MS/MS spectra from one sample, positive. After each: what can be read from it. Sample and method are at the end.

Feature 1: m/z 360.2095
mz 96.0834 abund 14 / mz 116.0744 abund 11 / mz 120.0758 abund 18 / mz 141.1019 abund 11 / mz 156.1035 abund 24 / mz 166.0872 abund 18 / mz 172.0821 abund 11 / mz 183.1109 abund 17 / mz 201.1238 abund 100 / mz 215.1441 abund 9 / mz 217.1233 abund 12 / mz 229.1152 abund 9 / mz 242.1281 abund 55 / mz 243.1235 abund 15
C16H30N3O6+; most likely C16H29N3O6 as [M+H]+. No structure assigned. A better scan would help confirm this. Eluted at 2.9 min.
Peak formulas, by exact mass: 120.0758 C3H10N3O2+; 141.1019 C7H13N2O+; 166.0872 C9H12NO2+ (C7H18N2O4 lost); 201.1238 C9H17N2O3+ (C7H13NO3 lost); 215.1441 C15H19O+ (CH11N3O5 lost); 217.1233 C14H17O2+ (C2H13N3O4 lost); 242.1281 C14H16N3O+ (C2H14O5 lost); 243.1235 C12H19O5+ (C4H11N3O lost)
Candidates for C16H29N3O6 [M+H]+, with the chance of each: Asp-Ile-Ile, CCC(C)C(NC(=O)C(NC(=O)C(N)CC(=O)O)C(C)CC)C(=O)O (0.08); Asp-Leu-Ile, CCC(C)C(NC(=O)C(CC(C)C)NC(=O)C(N)CC(=O)O)C(=O)O (0.05); Asp-Leu-Leu, CC(C)CC(NC(=O)C(CC(C)C)NC(=O)C(N)CC(=O)O)C(=O)O (0.05); Asp-Ile-Leu, CCC(C)C(NC(=O)C(N)CC(=O)O)C(=O)NC(CC(C)C)C(=O)O (0.05); other (0.77)

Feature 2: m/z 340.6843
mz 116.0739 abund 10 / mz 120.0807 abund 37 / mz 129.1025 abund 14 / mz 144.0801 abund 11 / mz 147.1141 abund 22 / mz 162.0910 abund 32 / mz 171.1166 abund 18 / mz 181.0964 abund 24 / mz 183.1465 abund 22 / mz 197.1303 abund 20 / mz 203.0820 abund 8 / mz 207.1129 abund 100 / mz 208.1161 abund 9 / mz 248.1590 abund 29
Fragments with one fitting formula: 120.0807 C8H10N+. Eluted at 3.0 min.

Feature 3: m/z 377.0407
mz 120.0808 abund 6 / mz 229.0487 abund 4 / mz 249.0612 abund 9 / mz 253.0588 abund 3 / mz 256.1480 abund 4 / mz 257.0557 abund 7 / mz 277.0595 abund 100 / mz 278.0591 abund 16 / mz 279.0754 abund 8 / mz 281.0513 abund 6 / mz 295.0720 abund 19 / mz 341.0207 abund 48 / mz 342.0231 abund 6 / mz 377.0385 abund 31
Candidate ion formulas, none certain: C17H11F2N2O4S+ (score 0.57, explains 89%); C14H12F3N2O5S+ (score 0.24, explains 91%). The first would be C17H10F2N2O4S as [M+H]+. Under C17H11F2N2O4S+: main product ions: 341.0207 C17H7F2N2O2S+, 295.0720 C16H11N2O4+, 281.0513 C16H7F2N2O+, 279.0754 C16H11N2O3+. Mass differences fit 2 H2O to 341.0207. Eluted at 3.1 min.

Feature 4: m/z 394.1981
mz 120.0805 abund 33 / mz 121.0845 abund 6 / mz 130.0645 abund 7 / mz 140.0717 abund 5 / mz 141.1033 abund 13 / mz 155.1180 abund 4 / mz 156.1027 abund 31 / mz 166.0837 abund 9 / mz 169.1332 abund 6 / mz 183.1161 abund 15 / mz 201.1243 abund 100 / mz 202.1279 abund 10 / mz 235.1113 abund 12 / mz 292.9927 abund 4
Ion formula probably C19H28N3O6+. Eluted at 3.2 min.
Peak formulas, by exact mass: 120.0805 C8H10N+; 130.0645 C9H8N+; 140.0717 C7H10NO2+; 141.1033 C7H13N2O+; 155.1180 C8H15N2O+; 156.1027 C8H14NO2+; 169.1332 C9H17N2O+; 183.1161 C14H15+; 201.1243 C9H17N2O3+ (C10H11NO3 lost); 235.1113 C17H15O+ (C2H13N3O5 lost)

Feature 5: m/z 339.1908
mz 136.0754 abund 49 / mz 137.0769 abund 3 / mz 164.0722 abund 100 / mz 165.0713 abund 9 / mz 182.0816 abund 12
Ion formula probably C17H27N2O5+. This ion alone may not settle the call. Eluted at 3.5 min.

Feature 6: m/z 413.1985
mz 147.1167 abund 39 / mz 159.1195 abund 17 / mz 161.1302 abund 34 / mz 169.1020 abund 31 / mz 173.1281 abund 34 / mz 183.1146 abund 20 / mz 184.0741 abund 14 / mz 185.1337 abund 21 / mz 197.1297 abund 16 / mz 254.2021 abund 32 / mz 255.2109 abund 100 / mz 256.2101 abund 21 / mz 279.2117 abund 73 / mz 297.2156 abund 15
Fragments with one fitting formula: 169.1020 C13H13+, 147.1167 C11H15+. Eluted at 3.9 min.

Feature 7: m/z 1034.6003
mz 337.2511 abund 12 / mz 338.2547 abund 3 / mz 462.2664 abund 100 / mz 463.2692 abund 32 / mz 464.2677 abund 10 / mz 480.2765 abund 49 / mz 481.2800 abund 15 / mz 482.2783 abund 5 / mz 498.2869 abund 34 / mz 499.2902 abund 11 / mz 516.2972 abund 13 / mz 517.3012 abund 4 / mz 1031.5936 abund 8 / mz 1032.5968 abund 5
Ion formula probably C46H92N5O16S2+. This ion alone may not settle the call. Eluted at 4.1 min.

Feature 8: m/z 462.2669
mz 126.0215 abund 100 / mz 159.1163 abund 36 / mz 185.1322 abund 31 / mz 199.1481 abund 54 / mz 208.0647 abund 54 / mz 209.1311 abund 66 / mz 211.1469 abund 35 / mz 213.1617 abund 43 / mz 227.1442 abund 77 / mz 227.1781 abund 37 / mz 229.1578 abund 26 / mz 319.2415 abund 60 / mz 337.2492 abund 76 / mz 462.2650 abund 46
Ion formula probably C26H40NO4S+. Eluted at 4.1 min.
Peak formulas, by exact mass: 126.0215 C2H8NO3S+; 159.1163 C12H15+; 185.1322 C14H17+; 199.1481 C15H19+; 208.0647 C7H14NO4S+; 209.1311 C16H17+; 211.1469 C16H19+; 227.1442 C16H19O+; 227.1781 C17H23+; 229.1578 C16H21O+; 319.2415 C24H31+ (C2H9NO4S lost); 462.2650 C26H40NO4S+ precursor

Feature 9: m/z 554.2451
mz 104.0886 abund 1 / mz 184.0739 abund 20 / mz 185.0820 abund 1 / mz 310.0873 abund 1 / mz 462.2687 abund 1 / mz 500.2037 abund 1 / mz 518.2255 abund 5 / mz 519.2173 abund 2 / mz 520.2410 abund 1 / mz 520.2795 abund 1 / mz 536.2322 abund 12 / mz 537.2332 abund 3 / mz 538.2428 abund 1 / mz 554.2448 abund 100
Candidate ion formulas, none certain: C30H34F2N3O5+ (score 0.17, explains 63%). Mass differences fit 2 H2O to 518.2255. Eluted at 4.3 min.

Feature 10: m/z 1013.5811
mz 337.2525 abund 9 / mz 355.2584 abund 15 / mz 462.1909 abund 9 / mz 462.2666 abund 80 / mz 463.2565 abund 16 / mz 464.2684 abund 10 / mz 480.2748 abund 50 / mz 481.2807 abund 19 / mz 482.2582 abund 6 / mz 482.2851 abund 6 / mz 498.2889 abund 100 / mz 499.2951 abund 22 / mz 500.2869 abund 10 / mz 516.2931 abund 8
Ion formula probably C52H89N2O13S2+. This ion alone may not settle the call. Eluted at 4.4 min.
Peak formulas, by exact mass: 355.2584 C19H35N2O4+

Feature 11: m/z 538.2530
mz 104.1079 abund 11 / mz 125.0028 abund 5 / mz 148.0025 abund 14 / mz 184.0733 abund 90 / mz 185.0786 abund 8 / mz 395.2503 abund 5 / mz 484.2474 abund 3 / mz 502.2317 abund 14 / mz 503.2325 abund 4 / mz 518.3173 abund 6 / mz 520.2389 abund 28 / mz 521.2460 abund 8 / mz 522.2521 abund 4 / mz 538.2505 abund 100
Mass differences fit 2 H2O to 502.2317. Fragments with one fitting formula: 104.1079 C5H14NO+. Eluted at 4.8 min.

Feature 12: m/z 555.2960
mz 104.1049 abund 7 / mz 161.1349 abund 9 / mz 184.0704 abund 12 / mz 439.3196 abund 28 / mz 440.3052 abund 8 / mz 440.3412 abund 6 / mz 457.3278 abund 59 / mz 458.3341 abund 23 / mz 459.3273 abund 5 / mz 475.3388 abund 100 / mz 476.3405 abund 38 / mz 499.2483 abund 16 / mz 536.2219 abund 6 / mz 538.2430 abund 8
Ion formula probably C27H48NaO8S+. Eluted at 4.9 min.
Peak formulas, by exact mass: 161.1349 C9H21S+; 439.3196 C24H48NaO3S+ (C3O5 lost); 457.3278 C27H46NaO4+ (H2O4S lost); 475.3388 C27H48NaO5+ (SO3 lost)

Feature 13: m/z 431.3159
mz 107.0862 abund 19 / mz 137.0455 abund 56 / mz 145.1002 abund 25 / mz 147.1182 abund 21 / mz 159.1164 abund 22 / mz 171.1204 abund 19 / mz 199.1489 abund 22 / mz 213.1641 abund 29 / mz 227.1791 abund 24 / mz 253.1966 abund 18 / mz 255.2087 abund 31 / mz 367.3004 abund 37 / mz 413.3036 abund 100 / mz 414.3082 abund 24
Likely CC(CCCC(CO)C(=O)O)C1CCC2C3C(O)CC4CC(O)CCC4(C)C3CC(O)C12C or a close isomer (C27H46O6, [M+H-2H2O]+). Eluted at 5.2 min.
Peak formulas, by exact mass: 107.0862 C8H11+; 145.1002 C11H13+; 159.1164 C12H15+; 199.1489 C15H19+; 213.1641 C16H21+; 227.1791 C17H23+; 253.1966 C19H25+ (C8H18O4 lost); 367.3004 C26H39O+ (CH2O2 + H2O lost); 413.3036 C27H41O3+ (H2O lost)
Candidates for C27H46O6 [M+H-2H2O]+, with the chance of each: CC(CCCC(CO)C(=O)O)C1CCC2C3C(O)CC4CC(O)CCC4(C)C3CC(O)C12C (0.30); CC(CCC(O)C(C)C(=O)O)C1CCC2C3C(O)CC4CC(O)CCC4(C)C3CC(O)C12C (0.07); CC(CC(O)CC(C)C1CCC2C3C(O)CC4CC(O)CCC4(C)C3CC(O)C12C)C(=O)O (0.04); other (0.59)

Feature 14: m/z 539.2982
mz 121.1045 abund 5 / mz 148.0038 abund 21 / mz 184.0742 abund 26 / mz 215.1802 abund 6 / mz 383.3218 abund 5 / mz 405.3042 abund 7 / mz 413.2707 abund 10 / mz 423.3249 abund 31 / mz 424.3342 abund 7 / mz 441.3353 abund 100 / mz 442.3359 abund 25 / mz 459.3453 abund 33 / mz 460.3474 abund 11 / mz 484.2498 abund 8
Ion formula probably C27H48NaO7S+. Eluted at 5.4 min.
Peak formulas, by exact mass: 184.0742 C9H12O4+•; 215.1802 C16H23+; 405.3042 C22H45O4S+ (C5H3NaO3 lost); 423.3249 C24H48NaO2S+ (C3O5 lost); 441.3353 C27H46NaO3+ (H2O4S lost); 459.3453 C27H48NaO4+ (SO3 lost)

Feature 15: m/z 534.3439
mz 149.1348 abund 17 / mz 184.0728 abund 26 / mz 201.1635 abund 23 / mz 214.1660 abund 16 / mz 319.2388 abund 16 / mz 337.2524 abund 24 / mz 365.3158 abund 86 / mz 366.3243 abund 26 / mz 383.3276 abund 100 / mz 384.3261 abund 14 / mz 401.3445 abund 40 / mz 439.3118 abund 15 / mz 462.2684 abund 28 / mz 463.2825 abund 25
Ion formula probably C27H52NO7S+. Eluted at 5.4 min.

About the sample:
Source given for the study: animalia
MS platform: maXis
Preparation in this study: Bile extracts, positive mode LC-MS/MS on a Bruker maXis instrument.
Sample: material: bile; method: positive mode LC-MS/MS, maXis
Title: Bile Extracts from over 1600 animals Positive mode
